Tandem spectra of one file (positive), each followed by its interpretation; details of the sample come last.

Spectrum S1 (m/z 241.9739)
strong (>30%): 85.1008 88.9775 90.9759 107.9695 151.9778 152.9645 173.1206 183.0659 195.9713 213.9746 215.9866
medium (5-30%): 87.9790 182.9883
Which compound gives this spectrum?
Reads as inorganic or metal-containing ion. Estimated probability 0.65. tR 10.5 min.

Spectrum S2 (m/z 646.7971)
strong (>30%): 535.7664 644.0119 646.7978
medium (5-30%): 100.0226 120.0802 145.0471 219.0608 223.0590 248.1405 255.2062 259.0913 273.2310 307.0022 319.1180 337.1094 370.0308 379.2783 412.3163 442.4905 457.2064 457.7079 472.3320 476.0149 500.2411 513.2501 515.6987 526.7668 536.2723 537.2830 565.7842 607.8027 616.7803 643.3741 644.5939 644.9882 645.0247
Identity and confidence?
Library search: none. Formula: undetermined. By mass alone: 120.0802 C8H10N+. tR 3.1 min.

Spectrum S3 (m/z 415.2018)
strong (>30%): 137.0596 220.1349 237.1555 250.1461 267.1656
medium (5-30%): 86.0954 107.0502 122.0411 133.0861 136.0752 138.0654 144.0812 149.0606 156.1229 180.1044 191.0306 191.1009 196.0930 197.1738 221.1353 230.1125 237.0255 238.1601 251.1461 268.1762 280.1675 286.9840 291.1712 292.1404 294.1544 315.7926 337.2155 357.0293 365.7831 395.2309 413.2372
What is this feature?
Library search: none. Formula: undetermined. By mass alone: 144.0812 C10H10N+, 133.0861 C6H13O3+. tR 3.1 min.

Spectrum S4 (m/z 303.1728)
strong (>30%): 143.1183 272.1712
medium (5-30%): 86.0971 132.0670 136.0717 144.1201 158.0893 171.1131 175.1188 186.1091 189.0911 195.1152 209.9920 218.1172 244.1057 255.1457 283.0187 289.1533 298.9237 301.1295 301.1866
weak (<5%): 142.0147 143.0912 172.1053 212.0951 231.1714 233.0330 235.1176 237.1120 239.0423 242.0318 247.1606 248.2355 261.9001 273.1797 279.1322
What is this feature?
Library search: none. Formula: undetermined. By mass alone: 171.1131 C8H15N2O2+, 143.1183 C7H15N2O+. tR 2.0 min.

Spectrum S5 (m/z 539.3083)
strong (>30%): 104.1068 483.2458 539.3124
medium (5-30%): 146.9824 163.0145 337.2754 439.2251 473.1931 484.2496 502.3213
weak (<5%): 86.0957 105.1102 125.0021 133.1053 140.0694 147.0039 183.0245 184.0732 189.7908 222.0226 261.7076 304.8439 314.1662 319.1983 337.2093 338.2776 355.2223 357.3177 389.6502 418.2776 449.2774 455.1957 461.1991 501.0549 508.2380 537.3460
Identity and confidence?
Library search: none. Formula: undetermined. Mass differences fit C4H8 to 483.2458. By mass alone: 104.1068 C5H14NO+. tR 5.8 min.

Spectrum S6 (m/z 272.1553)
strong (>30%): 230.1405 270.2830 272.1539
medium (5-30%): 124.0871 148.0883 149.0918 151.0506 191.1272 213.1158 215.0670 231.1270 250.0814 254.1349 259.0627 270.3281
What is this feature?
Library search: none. Formula: undetermined. By mass alone: 124.0871 C6H10N3+. tR 8.9 min.

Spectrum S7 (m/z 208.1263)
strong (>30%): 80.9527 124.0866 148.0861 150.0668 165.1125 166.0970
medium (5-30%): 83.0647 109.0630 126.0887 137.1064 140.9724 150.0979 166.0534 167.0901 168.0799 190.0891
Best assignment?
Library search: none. Formula: undetermined. tR 9.5 min.

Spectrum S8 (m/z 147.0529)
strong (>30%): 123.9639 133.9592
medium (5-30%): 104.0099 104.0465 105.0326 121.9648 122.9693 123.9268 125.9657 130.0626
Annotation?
Reads as inorganic or metal-containing ion. Estimated probability 0.80. tR 8.7 min.

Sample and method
Species: Homo sapiens
Acquired on: impact
Study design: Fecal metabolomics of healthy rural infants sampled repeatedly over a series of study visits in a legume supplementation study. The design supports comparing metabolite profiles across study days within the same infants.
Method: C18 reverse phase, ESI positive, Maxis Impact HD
Clinical group: healthy
Material: feces
Time: day 0
Extract: ethanol-water (9:1)
Title: Malawi Legume Study
